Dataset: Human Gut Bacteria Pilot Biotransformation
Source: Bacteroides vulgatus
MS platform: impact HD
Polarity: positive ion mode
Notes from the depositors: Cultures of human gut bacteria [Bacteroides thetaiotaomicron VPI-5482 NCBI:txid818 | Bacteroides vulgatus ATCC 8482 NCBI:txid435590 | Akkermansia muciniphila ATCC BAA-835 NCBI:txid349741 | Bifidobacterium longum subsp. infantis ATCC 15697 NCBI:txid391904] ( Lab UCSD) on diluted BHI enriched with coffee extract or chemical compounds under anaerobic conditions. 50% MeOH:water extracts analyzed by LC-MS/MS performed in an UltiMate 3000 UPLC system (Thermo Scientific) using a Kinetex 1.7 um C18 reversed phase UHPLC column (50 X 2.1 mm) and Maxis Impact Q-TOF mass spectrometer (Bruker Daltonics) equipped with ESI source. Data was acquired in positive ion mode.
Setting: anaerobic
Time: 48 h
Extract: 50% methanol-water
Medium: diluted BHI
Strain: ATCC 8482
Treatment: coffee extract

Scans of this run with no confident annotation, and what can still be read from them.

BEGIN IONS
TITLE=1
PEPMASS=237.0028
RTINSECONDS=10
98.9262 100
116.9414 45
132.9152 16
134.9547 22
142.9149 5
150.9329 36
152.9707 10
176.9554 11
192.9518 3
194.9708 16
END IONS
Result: Likely inorganic or metal-containing ion. Confidence 0.80.

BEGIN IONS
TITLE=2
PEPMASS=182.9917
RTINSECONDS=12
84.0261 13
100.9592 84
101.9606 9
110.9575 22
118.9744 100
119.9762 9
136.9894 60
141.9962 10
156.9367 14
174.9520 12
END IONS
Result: Likely inorganic or metal-containing ion. Confidence 0.80.

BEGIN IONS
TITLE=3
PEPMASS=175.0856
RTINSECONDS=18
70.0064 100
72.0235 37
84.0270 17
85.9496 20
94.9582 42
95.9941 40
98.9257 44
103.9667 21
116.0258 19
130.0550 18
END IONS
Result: Likely inorganic or metal-containing ion. A better scan would help confirm this. Confidence 0.76.

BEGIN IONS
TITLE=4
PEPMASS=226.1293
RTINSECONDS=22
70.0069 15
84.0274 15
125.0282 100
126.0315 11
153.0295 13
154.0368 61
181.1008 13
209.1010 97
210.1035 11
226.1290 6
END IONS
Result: Mass differences fit NH3 to 209.1010.

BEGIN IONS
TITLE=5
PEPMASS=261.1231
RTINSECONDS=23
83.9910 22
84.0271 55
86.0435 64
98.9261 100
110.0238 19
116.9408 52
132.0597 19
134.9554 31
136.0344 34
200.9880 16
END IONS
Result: Low-mass fragments fit 110.0238 C5H4NO2+.

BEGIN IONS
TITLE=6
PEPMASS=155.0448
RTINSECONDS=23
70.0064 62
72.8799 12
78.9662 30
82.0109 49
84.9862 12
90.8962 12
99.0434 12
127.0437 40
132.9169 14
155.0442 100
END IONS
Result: Likely inorganic or metal-containing ion. A better scan would help confirm this. Confidence 0.78.

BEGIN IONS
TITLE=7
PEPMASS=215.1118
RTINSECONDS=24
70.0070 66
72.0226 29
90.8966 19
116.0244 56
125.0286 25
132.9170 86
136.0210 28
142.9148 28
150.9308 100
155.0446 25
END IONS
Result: Likely inorganic or metal-containing ion. Confidence 0.80.

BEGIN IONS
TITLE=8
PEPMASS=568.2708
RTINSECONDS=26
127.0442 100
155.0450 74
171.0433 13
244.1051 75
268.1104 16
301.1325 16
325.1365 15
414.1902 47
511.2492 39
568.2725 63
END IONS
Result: Low-mass fragments fit 155.0450 C6H7N2O3+. Candidate ion formulas, none certain: C27H42N3O8S+ (score 0.17, explains 93%).

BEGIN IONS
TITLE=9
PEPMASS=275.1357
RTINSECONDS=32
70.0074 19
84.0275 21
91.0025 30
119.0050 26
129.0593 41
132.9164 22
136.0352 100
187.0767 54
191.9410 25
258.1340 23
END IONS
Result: Unassigned.

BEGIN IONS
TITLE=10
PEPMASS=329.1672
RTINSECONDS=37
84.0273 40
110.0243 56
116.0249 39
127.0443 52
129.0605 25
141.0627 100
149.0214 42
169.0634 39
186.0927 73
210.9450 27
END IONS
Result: Low-mass fragments fit 110.0243 C5H4NO2+.

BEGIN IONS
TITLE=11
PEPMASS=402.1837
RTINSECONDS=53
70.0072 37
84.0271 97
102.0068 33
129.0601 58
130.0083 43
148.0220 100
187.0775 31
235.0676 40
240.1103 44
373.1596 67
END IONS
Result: Not annotated.

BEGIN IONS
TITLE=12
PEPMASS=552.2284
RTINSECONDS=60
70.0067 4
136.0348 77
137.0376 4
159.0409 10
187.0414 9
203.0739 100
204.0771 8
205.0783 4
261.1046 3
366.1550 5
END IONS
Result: Unknown.

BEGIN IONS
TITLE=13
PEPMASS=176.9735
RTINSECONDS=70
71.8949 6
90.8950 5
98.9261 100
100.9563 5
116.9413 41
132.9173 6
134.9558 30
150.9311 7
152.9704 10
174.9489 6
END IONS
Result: Likely inorganic or metal-containing ion. Confidence 0.80.

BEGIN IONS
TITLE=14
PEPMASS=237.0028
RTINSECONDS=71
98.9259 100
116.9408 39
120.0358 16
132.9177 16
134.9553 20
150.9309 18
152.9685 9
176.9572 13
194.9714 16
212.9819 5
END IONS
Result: Likely inorganic or metal-containing ion. Confidence 0.80.

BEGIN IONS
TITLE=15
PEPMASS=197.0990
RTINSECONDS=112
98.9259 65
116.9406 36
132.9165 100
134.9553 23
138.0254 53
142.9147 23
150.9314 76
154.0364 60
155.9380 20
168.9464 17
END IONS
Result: Mass differences fit C3H9N to 138.0254.
